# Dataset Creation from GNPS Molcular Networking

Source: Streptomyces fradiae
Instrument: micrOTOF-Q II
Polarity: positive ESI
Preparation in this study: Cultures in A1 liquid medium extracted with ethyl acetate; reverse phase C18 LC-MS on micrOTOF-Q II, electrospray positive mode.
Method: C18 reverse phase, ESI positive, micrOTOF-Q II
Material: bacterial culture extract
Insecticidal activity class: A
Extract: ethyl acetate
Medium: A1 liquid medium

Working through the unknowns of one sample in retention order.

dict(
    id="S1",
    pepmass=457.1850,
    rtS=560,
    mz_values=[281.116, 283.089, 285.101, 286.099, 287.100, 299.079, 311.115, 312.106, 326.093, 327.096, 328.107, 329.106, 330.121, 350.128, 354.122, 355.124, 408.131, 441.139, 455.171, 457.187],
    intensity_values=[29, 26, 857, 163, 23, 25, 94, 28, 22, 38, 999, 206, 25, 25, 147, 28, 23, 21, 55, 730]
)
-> Ion formula probably C26H25N4O4+. Class: Indoles and derivatives.
Peak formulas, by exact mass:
285.101 C19H13N2O+
286.099 C18H12N3O+
329.106 C24H13N2+
354.122 C22H16N3O2+
457.187 C26H25N4O4+ precursor
Structure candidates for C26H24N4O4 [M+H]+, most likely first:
3-hydroxyholyrine A, CC1OC(n2c3ccc(O)cc3c3c4c(c5c6ccccc6[nH]c5c32)CN=C4O)CC(N)C1O 14%
something else 86%

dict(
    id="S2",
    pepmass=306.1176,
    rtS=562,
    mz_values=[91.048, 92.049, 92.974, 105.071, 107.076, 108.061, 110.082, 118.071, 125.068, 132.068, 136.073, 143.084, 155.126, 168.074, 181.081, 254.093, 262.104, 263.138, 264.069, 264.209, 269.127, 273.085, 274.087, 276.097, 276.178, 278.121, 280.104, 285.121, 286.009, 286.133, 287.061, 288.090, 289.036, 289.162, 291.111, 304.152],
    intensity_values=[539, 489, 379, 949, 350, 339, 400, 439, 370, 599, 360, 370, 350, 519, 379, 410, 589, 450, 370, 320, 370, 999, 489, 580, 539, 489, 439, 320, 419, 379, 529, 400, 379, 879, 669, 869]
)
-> Ion formula probably C16H17N3NaO2+. This ion alone may not settle the call.

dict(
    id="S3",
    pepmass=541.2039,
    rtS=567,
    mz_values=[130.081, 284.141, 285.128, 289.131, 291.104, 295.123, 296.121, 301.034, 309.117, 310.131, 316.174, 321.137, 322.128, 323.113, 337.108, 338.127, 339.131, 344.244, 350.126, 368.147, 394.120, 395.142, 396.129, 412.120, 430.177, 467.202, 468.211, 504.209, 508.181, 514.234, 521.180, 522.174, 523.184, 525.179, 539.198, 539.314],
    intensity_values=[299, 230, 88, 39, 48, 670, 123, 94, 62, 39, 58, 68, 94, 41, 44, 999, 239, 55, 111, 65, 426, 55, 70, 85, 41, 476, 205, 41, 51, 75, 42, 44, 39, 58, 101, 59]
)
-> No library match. Formula: undetermined. Neutral losses: C2H2O3 to 467.202, C8H13NO5 to 338.127.

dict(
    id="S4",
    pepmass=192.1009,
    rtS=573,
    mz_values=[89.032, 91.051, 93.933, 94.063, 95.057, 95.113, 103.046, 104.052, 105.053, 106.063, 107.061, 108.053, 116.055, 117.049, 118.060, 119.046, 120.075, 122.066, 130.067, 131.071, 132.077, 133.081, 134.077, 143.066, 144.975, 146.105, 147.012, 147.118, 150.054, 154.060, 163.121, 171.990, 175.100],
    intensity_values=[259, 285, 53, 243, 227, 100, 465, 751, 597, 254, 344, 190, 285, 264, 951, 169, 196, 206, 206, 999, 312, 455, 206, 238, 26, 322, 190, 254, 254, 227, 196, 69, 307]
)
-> Ion formula probably C11H14NO2+. Much of the strong signal is not assigned to this ion.

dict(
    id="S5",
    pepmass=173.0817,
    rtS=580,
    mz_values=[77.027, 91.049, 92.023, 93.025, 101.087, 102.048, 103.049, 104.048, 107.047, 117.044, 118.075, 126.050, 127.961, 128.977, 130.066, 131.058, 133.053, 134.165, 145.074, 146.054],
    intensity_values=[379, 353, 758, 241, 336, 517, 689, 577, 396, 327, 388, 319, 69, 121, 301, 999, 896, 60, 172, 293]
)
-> Ion formula probably C9H9N4+. Much of the strong signal is not assigned to this ion.

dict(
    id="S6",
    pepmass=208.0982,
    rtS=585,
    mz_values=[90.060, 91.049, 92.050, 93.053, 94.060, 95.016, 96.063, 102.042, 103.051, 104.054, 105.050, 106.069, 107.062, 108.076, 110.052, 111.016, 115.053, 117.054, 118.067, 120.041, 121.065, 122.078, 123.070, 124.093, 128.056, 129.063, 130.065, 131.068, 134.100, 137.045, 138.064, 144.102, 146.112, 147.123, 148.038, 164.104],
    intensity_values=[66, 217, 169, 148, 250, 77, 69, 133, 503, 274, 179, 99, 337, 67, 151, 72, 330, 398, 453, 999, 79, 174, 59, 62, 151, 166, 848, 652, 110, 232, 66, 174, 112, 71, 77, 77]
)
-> Ion formula probably C11H14NO3+. Much of the strong signal is not assigned to this ion.

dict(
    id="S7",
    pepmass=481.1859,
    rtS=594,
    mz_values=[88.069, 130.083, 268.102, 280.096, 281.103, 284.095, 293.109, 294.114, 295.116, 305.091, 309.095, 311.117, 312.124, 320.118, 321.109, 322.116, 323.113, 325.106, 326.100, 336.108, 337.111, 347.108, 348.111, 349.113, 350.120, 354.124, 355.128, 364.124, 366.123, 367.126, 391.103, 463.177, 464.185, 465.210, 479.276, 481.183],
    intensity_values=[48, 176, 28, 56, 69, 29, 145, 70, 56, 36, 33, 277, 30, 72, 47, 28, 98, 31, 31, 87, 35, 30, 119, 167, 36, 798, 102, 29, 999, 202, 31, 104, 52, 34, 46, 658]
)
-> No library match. Candidate ion formulas, none certain: C28H25N4O4+ (score 0.11, explains 97%).

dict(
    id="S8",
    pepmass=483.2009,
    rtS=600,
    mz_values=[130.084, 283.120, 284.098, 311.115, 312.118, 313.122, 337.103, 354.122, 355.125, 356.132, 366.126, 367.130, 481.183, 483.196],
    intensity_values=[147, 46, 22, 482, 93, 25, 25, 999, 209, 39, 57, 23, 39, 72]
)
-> [M+H]+ of C28H26N4O4; probably 7-Hydroxystaurosporine, CNC1CC2OC(C)(C1OC)n1c3ccccc3c3c4c(c5c6ccccc6n2c5c31)C(=O)NC4O or a near isomer. Class: Indoles and derivatives.
Peak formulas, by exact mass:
366.126 C23H16N3O2+
483.196 C28H27N4O4+ precursor

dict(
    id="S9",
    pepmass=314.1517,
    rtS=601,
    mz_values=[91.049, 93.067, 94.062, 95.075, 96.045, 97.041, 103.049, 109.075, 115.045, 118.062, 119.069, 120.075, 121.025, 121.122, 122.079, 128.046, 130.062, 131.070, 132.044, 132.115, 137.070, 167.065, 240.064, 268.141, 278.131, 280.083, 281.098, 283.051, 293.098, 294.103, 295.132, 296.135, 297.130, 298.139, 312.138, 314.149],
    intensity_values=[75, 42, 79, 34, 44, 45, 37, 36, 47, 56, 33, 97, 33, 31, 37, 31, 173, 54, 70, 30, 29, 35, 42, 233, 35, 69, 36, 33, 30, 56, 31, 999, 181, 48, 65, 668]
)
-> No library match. Candidate ion formulas, none certain: C17H20N3O3+ (score 0.18, explains 67%).

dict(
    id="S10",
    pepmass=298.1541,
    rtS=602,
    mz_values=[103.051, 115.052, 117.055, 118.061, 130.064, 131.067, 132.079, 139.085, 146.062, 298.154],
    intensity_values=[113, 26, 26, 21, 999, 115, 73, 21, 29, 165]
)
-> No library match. Candidate ion formulas, none certain: C17H20N3O2+ (score 0.73, explains 85%). Top candidate: [M+H]+ of C17H19N3O2. If C17H20N3O2+: fragment formulas: 132.079 C9H10N+, 130.064 C9H8N+, 103.051 C3H7N2O2+.

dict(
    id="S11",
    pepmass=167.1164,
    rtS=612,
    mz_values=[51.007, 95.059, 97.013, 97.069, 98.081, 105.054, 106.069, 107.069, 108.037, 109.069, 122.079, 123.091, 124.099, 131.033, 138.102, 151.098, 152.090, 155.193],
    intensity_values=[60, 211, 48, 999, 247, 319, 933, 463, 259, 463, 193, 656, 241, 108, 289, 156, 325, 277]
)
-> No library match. Formula: undetermined.

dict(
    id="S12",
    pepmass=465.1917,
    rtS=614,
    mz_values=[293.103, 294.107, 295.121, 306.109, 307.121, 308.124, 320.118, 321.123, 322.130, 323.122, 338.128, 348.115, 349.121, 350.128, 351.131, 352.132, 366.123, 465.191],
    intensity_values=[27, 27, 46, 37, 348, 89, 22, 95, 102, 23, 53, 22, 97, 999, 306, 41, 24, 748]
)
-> Reads as metal adduct ion.

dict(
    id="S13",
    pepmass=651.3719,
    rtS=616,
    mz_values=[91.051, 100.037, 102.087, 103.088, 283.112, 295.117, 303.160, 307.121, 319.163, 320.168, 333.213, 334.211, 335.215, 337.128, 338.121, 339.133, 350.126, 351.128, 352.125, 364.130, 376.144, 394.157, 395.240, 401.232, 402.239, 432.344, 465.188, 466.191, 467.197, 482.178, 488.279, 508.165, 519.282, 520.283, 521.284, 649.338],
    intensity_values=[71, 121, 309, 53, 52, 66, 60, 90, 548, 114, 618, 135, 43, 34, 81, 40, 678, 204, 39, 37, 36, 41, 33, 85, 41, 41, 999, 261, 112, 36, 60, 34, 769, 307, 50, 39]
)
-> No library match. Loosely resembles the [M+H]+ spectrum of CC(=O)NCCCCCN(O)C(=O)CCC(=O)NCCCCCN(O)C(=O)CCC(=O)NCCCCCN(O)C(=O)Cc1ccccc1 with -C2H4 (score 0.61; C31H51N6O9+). Formula: undetermined.

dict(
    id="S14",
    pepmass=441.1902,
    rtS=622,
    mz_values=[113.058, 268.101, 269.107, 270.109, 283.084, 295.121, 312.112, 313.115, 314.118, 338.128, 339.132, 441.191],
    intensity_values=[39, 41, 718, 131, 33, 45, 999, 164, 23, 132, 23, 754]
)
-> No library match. Formula: undetermined.

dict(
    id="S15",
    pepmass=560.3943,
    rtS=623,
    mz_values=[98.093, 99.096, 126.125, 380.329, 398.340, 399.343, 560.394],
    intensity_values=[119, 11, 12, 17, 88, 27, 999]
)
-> Ion formula probably C33H54NO6+.

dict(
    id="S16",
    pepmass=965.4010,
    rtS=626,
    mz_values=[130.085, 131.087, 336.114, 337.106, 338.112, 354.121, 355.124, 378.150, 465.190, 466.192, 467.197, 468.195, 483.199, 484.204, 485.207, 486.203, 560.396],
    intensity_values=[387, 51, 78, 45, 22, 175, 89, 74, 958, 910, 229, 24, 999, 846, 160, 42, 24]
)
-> Ion formula probably C56H53N8O8+. Class: Indoles and derivatives. This ion alone may not settle the call.
Peak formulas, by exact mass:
130.085 C6H12NO2+
